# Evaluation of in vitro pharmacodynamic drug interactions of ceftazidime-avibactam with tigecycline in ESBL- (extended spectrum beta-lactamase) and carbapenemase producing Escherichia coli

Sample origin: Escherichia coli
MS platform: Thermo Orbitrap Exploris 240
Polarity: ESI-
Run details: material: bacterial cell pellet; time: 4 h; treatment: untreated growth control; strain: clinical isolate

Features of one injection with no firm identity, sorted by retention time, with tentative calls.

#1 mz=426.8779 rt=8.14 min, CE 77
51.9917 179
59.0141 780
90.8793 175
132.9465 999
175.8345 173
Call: Ion formula probably C16H6BrCl2O5-. This scan alone may not settle the call.

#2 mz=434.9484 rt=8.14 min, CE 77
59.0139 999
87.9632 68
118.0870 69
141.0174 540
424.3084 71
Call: Reads as salt cluster ion (C8H15O12PNaK2-). This scan alone may not settle the call. Confidence 0.85.

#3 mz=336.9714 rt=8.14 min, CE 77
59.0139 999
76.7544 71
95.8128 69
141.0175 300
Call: Reads as salt cluster ion (C8H12O8NaK2-). Confidence 0.82.

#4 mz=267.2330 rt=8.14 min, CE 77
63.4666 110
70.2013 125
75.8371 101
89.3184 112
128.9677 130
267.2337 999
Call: Composition C17H31O2-; not identified further. This scan alone may not settle the call.

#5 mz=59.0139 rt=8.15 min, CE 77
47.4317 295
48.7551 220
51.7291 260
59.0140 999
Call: Composition C2H3O2-; not identified further. This scan alone may not settle the call.

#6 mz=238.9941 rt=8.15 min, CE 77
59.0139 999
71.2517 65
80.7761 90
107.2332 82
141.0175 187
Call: Reads as salt cluster ion (C4H9O8PNa-). Confidence 0.97.

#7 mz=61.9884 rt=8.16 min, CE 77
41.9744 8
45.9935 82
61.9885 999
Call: Composition NO3-; not identified further. May be an in-source fragment.

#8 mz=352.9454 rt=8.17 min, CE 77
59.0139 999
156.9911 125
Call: Reads as salt cluster ion (C6H12O10PK2-). Confidence 0.96.

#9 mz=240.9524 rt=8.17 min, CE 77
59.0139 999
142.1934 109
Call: Reads as salt cluster ion (C5H7O6K2-). This scan alone may not settle the call. Confidence 0.95. The spectrum may be mixed.

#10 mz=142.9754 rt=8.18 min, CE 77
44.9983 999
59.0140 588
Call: Reads as salt cluster ion (C3H4O4K-). Confidence 0.97.

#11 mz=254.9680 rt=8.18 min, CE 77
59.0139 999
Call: Reads as salt cluster ion (C6H9O6K2-). This scan alone may not settle the call. Confidence 0.95.

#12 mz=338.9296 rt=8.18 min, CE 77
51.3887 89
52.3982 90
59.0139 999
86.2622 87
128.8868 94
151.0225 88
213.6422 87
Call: Reads as salt cluster ion (C5H10O10PK2-). This scan alone may not settle the call. Confidence 0.92.

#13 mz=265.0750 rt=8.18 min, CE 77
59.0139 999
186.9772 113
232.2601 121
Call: Ion formula probably C10H17O6S-. Confidence 0.77.
Assigned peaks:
- 59.0139: C2H3O2-

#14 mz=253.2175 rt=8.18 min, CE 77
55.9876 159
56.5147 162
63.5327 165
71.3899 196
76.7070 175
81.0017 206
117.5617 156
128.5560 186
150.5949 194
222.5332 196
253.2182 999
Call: Composition C16H29O2-; not identified further. This scan alone may not settle the call. Some main peaks are unassigned, so the spectrum may be mixed.

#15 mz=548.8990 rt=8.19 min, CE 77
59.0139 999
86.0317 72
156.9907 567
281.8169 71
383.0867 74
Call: Reads as salt cluster ion (C6H12O18P2Na5-). This scan alone may not settle the call. Confidence 0.88.

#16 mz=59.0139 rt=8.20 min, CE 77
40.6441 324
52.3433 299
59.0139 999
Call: Composition C2H3O2-; not identified further. This scan alone may not settle the call.

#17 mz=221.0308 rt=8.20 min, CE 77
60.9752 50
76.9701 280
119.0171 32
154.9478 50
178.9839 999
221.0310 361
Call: Reads as inorganic or metal-containing ion. Confidence 0.80.

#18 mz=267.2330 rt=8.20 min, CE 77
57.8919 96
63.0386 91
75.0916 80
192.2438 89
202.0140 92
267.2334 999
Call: Ion formula probably C17H31O2-.

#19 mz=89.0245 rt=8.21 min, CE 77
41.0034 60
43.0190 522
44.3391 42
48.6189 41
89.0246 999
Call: Composition C3H5O3-; not identified further. Confidence 1.00.
Assigned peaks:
- 41.0034: C2HO- (CH4O2 lost)
- 43.0190: C2H3O- (CH2O2 lost)
- 89.0246: precursor
